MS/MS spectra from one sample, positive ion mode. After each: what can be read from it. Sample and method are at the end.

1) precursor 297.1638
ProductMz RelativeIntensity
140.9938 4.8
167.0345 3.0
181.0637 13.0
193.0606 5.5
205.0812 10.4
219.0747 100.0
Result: Ion formula C23H21+; adduct and structure open. A better scan would help confirm this. Some main peaks are unassigned, so the spectrum may be mixed. Retention 917 s.

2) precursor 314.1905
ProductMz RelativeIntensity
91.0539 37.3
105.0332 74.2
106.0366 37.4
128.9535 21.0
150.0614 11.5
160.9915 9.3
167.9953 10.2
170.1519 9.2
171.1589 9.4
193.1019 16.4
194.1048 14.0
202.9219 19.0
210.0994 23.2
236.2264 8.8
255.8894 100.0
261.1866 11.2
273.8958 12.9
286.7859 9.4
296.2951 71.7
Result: Tentative composition C23H24N+. This ion alone may not settle the call. Retention 931 s.

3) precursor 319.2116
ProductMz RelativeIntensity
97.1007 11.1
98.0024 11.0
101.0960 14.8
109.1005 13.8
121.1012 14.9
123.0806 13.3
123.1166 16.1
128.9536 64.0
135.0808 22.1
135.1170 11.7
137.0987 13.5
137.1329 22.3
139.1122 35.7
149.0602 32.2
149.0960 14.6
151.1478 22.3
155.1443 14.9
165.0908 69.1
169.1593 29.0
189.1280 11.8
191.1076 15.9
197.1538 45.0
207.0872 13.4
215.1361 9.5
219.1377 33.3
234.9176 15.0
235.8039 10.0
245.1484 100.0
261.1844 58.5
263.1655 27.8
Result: By mass alone: 169.1593 C11H21O+, 151.1478 C11H19+, 139.1122 C9H15O+, 137.1329 C10H17+, 123.1166 C9H15+, 109.1005 C8H13+, 101.0960 C6H13O+, 97.1007 C7H13+. Formula: undetermined. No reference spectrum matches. Retention 934 s.

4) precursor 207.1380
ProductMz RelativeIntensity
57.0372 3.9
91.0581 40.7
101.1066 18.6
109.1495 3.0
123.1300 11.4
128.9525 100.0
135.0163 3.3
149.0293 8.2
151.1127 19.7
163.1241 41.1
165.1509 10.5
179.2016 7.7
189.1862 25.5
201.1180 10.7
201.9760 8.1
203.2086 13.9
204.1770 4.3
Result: Ion formula C13H19O2+; adduct and structure open. A better scan would help confirm this. Some main peaks are unassigned, so the spectrum may be mixed. Retention 939 s.

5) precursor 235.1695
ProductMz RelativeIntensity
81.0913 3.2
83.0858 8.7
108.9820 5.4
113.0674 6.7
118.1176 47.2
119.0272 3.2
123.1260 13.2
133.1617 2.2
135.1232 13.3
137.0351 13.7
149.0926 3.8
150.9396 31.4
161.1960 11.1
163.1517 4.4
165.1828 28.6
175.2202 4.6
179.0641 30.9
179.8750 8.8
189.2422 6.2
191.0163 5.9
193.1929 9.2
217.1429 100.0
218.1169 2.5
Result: Ion formula C15H23O2+; adduct and structure open. A better scan would help confirm this. Some main peaks are unassigned, so the spectrum may be mixed. Retention 964 s.

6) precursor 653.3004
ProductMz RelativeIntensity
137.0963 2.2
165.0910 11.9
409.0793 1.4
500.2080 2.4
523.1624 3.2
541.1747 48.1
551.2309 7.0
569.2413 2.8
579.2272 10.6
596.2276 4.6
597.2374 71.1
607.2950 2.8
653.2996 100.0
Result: Mass differences fit C4H8 to 597.2374. Tentative formulas, best first: C34H45N4O7S+ 0.10. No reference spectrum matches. Retention 974 s.

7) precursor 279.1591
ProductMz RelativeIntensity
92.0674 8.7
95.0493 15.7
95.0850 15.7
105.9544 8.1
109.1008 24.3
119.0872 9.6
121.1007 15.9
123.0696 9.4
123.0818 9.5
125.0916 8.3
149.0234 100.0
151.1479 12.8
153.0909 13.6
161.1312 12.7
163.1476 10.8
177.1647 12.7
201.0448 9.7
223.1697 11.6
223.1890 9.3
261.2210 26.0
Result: Likely formula C16H22O4 ([M+H]+, ion C16H23O4+). Confidence 0.86. Retention 993 s.
Ranked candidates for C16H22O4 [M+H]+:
13% Dibutyl phthalate, CCCCOC(=O)c1ccccc1C(=O)OCCCC
87% none of these

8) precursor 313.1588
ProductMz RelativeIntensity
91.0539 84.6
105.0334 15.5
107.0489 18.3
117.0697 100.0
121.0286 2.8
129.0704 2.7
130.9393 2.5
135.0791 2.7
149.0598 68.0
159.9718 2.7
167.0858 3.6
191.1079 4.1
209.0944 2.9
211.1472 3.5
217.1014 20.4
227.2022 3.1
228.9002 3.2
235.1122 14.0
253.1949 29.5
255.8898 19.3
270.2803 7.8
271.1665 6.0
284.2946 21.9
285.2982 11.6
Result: Mass differences fit C6H6 to 235.1122. By mass alone: 117.0697 C9H9+, 107.0489 C7H7O+, 91.0539 C7H7+. Often a marker: 91.0539 (benzyl or tropylium); isomers are possible. Formula: undetermined. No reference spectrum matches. Retention 1011 s.

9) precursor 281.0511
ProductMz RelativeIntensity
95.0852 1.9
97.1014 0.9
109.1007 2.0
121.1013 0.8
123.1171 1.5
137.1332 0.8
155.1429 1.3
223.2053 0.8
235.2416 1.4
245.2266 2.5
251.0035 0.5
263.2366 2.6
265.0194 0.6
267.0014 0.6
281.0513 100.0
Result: Formula: undetermined. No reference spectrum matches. Retention 1022 s.

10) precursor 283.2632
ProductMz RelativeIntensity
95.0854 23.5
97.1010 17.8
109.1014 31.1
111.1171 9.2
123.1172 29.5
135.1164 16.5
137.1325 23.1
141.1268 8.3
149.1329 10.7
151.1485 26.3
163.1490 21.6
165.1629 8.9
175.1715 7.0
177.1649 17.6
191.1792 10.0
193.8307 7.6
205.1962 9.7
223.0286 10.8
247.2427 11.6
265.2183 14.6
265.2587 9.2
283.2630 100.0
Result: Mass differences fit 2 H2O to 247.2427. Likely formula C18H34O2 ([M+H]+, ion C18H35O2+). Confidence 0.89. Retention 1026 s.

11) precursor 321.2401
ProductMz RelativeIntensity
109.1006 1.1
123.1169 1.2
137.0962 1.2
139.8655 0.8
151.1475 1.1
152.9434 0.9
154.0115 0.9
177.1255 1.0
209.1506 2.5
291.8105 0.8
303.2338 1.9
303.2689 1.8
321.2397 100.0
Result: Tentative composition C18H34NaO3+. Confidence 0.59. Retention 1029 s.
Ranked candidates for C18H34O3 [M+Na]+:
39% FA 18:1+1O, CCCCCCCCC1OC1CCCCCCCC(=O)O
5% 12-Oxooctadecanoic acid, CCCCCCC(=O)CCCCCCCCCCC(=O)O
3% 10-Oxooctadecanoic acid, CCCCCCCCC(=O)CCCCCCCCC(=O)O
53% none of these

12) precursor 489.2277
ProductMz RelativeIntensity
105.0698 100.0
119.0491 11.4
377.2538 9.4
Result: By mass alone: 105.0698 C8H9+. Formula: undetermined. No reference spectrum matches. Retention 1033 s.

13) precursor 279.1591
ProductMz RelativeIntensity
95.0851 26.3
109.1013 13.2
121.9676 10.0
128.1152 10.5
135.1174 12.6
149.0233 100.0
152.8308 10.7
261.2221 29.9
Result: Likely formula C16H22O4 ([M+H]+, ion C16H23O4+). Class: Benzene and substituted derivatives. Confidence 0.93. Retention 1056 s.
Ranked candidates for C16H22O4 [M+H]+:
30% Dibutyl phthalate, CCCCOC(=O)c1ccccc1C(=O)OCCCC
7% Diisobutyl phthalate, CC(C)COC(=O)c1ccccc1C(=O)OCC(C)C
5% MEHP, CCCCC(CC)COC(=O)c1ccccc1C(=O)O
58% none of these

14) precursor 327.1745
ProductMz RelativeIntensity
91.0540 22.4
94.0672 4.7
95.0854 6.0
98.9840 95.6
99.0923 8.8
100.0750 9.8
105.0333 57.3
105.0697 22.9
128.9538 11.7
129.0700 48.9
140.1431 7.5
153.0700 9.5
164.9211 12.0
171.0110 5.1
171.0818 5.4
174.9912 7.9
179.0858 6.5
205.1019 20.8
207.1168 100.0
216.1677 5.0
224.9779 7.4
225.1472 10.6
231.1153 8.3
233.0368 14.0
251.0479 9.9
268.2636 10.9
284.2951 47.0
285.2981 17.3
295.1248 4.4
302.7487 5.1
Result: Tentative composition C24H23O+. Confidence 0.57. Retention 1064 s.
Ranked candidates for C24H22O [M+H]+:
15% O=C(CC(CC=Cc1ccccc1)c1ccccc1)c1ccccc1 (in silico)
85% none of these

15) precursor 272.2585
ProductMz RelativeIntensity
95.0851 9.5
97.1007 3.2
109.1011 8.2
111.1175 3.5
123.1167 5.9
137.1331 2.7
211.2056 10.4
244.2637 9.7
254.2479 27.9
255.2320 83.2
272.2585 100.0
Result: Mass differences fit NH3 to 255.2320, H2O to 254.2479, CO to 244.2637. Likely formula C16H33NO2 ([M+H]+, ion C16H34NO2+). Class: Organonitrogen compounds. Confidence 0.96. Retention 1087 s.
Ranked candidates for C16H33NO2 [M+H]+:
30% Myristoyl Ethanolamide, CCCCCCCCCCCCCC(=O)NCCO
8% N-(3-hydroxypropyl)tridecanamide, CCCCCCCCCCCCC(=O)NCCCO
62% none of these

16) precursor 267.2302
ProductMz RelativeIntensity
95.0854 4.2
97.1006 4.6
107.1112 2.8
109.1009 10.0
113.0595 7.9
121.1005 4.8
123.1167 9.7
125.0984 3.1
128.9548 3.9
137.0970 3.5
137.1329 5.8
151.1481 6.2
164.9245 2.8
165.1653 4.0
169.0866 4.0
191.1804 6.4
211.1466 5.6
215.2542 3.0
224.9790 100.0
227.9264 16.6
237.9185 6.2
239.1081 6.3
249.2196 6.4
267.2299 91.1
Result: By mass alone: 151.1481 C11H19+, 123.1167 C9H15+, 113.0595 C6H9O2+, 109.1009 C8H13+. Formula: undetermined. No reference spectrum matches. Retention 1091 s.

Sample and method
Organism or sample type: Homo sapiens
Acquired on: LTQ Orbitrap Velos
Run details: method: lipidomics LC-MS/MS, positive mode, HSS T3, LTQ Orbitrap Velos; time: 48 h; treatment: icMERS-CoV infection; material: primary lung fibroblasts
Study: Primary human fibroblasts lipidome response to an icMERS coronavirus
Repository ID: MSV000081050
